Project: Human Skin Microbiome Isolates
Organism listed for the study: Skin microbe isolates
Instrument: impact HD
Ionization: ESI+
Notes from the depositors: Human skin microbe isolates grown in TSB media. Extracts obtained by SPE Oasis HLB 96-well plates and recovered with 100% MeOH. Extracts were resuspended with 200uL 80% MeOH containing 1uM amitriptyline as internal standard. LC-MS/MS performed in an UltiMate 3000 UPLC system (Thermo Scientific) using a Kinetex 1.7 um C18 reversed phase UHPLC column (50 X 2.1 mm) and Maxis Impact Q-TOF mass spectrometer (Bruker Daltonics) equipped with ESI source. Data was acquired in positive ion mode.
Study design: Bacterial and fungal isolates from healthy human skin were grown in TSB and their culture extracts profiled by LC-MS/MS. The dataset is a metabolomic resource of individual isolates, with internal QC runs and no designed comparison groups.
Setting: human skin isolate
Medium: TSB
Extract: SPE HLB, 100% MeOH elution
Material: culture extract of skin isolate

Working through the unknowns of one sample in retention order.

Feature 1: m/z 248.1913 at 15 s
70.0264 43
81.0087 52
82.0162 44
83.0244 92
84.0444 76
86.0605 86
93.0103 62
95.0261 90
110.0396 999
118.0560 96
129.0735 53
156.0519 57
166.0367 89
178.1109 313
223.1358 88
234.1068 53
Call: Formula: undetermined. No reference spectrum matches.

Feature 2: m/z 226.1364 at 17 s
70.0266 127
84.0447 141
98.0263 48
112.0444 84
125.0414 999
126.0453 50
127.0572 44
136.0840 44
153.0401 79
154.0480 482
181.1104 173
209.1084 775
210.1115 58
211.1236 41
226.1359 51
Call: Likely formula C14H15N3 ([M+H]+, ion C14H16N3+). Much of the strong signal is not assigned to this ion.

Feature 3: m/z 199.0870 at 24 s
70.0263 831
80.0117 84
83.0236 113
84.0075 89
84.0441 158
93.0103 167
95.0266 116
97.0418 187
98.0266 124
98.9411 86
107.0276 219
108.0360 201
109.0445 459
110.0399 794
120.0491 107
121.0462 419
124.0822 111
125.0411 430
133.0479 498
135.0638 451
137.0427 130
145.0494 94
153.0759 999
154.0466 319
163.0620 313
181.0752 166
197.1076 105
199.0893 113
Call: Neutral losses: H2O to 181.0752. Formula: undetermined. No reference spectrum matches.

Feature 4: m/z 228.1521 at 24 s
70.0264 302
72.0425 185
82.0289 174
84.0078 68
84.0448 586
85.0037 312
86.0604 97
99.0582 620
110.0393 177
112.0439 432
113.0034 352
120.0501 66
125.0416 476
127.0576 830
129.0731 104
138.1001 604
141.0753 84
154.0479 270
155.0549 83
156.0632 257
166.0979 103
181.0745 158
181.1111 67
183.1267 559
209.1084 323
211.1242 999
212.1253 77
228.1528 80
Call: Neutral losses: NH3 to 211.1242. Formula: undetermined. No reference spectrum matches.

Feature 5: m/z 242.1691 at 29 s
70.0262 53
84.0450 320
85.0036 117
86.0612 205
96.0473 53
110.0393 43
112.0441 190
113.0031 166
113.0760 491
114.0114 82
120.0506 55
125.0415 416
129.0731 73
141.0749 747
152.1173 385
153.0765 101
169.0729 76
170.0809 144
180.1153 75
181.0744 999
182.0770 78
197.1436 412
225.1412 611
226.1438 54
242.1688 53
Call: Neutral losses: NH3 to 225.1412. Formula: undetermined. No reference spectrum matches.

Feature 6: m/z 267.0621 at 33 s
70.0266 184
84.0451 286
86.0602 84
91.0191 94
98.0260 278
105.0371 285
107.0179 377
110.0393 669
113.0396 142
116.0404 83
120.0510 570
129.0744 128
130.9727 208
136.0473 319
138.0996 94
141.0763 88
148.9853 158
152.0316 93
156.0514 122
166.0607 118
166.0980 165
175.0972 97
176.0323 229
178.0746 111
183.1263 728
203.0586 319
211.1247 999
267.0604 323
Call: Fragments with one fitting formula: 166.0607 C7H8N3O2+, 86.0602 C4H8NO+. Formula: undetermined. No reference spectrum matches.

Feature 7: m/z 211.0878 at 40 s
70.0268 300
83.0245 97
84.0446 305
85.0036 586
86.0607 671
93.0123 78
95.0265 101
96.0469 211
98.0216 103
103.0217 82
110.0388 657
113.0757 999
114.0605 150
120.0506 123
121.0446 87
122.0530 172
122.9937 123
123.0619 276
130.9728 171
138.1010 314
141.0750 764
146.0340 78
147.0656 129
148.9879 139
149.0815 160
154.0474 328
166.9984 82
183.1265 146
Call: Formula: undetermined. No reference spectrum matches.

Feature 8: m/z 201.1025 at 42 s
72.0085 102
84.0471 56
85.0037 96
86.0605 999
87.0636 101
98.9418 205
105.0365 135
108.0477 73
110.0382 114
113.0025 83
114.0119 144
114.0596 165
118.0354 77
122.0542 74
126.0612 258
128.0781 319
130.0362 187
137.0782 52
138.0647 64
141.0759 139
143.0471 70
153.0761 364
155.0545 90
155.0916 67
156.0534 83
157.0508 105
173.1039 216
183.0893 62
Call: Neutral losses: C3H9NO2 to 110.0382. Fragments with one fitting formula: 157.0508 C8H5N4+. Formula: undetermined. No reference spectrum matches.
